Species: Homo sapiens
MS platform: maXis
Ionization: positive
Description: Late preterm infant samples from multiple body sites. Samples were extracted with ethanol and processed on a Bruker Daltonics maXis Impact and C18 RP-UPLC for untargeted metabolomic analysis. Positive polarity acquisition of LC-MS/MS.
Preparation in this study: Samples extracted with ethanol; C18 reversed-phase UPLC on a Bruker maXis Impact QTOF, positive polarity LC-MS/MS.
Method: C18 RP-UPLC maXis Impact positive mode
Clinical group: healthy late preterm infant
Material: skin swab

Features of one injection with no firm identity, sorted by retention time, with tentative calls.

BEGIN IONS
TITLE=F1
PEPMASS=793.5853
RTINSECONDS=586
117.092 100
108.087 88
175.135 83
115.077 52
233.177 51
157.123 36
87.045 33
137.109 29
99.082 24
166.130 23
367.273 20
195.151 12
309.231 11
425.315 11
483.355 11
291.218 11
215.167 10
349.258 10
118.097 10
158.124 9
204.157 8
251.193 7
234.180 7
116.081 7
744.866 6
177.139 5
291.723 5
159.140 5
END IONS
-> By mass alone: 137.109 C8H13N2+, 87.045 C4H7O2+.

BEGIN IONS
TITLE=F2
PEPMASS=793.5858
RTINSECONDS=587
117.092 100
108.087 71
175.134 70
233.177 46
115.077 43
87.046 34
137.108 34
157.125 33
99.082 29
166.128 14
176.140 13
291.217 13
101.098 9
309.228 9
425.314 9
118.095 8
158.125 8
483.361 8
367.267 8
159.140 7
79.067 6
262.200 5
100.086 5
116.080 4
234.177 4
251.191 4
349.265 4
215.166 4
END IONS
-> By mass alone: 159.140 C9H19O2+, 99.082 C6H11O+, 87.046 C4H7O2+.

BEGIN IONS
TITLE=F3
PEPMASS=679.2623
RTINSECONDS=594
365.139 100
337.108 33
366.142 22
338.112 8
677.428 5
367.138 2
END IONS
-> Tentative formulas, best first: C33H43O15+, score 0.21.

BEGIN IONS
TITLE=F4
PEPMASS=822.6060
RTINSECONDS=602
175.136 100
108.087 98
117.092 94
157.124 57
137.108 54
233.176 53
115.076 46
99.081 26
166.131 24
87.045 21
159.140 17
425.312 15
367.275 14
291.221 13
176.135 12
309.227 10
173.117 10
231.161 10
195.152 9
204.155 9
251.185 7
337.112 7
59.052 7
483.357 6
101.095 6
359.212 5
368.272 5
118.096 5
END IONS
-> By mass alone: 159.140 C9H19O2+, 137.108 C8H13N2+, 87.045 C4H7O2+.

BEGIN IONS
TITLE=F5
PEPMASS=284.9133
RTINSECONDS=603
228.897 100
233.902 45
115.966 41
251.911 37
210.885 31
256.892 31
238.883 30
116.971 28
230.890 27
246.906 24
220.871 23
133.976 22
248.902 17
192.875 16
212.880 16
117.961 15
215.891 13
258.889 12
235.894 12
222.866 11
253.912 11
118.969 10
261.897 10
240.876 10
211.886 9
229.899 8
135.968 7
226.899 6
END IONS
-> Reads as inorganic or metal-containing ion. (p = 0.80)

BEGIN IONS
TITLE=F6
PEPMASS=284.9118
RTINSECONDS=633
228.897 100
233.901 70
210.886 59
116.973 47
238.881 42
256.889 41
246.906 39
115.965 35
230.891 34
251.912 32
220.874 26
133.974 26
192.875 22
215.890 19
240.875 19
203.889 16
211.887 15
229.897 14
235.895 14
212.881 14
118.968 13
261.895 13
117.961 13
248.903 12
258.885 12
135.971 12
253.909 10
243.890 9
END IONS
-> Reads as inorganic or metal-containing ion. (p = 0.80)

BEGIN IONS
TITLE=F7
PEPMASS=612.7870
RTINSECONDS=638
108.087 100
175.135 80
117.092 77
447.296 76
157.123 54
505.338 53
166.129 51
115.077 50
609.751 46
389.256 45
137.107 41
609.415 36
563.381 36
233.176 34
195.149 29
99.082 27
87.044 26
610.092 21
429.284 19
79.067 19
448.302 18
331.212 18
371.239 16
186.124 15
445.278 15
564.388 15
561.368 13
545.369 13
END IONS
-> By mass alone: 99.082 C6H11O+, 87.044 C4H7O2+.

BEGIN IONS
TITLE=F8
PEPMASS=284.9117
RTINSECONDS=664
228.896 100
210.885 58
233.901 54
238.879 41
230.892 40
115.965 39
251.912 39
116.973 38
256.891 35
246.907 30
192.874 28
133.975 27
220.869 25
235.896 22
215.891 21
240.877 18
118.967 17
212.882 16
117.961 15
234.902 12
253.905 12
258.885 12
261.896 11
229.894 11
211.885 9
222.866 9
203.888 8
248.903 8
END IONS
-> Reads as inorganic or metal-containing ion. (p = 0.80)

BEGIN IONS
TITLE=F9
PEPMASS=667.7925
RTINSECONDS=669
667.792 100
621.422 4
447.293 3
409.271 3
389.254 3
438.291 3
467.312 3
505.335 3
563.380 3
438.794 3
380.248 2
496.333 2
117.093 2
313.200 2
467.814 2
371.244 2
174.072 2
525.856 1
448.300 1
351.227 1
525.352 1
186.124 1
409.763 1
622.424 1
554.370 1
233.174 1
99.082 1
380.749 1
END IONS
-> By mass alone: 117.093 C6H13O2+, 99.082 C6H11O+.

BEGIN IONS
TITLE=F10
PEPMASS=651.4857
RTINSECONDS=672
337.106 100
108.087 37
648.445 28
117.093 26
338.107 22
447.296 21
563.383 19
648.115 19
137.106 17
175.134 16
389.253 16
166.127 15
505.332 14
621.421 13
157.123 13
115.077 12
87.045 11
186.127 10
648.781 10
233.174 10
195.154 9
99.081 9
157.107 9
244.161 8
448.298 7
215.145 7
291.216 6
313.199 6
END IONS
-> By mass alone: 115.077 C6H11O2+, 87.045 C4H7O2+.

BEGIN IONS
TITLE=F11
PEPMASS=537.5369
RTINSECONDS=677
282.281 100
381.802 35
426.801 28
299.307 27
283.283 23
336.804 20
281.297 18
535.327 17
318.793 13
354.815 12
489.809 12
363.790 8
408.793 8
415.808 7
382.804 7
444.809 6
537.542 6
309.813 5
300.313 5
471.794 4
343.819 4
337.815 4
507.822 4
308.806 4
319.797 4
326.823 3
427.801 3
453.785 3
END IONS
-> [M+H]+ of C34H68N2O2; a weak lead is N-[2-(hexadecanoylamino)ethyl]hexadecanamide, CCCCCCCCCCCCCCCC(=O)NCCNC(=O)CCCCCCCCCCCCCCC or something close to it. Some main peaks are unassigned, so the spectrum may be mixed.

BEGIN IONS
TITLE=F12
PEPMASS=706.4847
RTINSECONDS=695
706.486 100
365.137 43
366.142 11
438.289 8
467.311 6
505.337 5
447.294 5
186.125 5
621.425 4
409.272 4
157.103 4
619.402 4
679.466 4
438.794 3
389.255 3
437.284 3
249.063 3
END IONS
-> Tentative formulas, best first: C47H64NO4+, score 0.08.

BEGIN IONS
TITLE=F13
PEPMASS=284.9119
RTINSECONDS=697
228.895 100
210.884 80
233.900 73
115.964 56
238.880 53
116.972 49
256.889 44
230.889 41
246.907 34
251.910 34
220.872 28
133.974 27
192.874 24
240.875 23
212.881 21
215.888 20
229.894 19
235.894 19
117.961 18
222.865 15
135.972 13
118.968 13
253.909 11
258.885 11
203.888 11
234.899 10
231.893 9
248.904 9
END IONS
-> Reads as inorganic or metal-containing ion. (p = 0.80)

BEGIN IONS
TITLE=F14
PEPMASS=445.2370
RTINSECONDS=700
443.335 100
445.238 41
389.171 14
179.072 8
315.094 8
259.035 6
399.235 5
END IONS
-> Ion formula probably C20H39NaO7P+. Some main peaks are unassigned, so the spectrum may be mixed.

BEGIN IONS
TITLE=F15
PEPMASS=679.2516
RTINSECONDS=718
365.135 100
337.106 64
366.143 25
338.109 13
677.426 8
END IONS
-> Tentative formulas, best first: C40H39O10+, score 0.10.

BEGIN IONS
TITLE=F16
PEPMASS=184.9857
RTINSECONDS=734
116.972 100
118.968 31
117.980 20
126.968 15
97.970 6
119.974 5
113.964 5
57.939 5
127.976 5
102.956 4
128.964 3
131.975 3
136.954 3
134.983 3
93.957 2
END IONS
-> Reads as inorganic or metal-containing ion. (p = 0.80)

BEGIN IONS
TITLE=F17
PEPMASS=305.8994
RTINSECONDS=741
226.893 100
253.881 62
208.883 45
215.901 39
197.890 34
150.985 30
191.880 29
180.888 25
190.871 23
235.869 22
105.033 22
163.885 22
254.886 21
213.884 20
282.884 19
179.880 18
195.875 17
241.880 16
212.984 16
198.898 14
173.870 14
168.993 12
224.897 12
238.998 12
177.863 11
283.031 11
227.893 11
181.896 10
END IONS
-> Reads as inorganic or metal-containing ion. (p = 0.80)

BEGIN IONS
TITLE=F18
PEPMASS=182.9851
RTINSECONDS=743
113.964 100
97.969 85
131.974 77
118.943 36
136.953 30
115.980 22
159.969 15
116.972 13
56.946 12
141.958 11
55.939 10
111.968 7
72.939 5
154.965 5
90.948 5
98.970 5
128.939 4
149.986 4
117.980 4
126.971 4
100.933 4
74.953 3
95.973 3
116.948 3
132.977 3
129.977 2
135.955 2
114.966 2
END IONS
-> Reads as inorganic or metal-containing ion. (p = 0.80)

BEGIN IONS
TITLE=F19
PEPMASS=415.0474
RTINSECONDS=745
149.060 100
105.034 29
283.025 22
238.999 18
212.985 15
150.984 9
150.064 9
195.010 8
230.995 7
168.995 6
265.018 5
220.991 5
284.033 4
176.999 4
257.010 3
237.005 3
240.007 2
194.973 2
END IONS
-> Tentative formulas, best first: C18H16NaO8S+, score 0.13.

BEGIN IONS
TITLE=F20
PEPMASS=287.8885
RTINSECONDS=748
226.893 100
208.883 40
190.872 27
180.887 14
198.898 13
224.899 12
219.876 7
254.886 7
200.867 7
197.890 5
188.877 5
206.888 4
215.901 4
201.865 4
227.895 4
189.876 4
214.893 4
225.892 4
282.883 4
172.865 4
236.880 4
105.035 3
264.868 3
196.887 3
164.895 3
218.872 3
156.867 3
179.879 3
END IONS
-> Reads as inorganic or metal-containing ion. (p = 0.80)

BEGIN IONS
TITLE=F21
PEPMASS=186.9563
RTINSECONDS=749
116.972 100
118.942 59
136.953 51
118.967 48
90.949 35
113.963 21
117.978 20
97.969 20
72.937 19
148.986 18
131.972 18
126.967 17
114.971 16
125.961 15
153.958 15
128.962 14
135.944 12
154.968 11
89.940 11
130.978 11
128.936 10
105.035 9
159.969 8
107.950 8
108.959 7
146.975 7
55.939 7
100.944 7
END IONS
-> Reads as inorganic or metal-containing ion. (p = 0.80)
